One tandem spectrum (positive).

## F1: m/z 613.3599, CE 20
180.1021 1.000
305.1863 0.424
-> Tentative composition C33H49N4O7+. Class: Tetrapyrroles and derivatives.
Peak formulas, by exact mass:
  m/z 305.1863 C17H25N2O3+
  m/z 180.1021 C10H14NO2+

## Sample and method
Species named by the depositors: Homo sapiens
Data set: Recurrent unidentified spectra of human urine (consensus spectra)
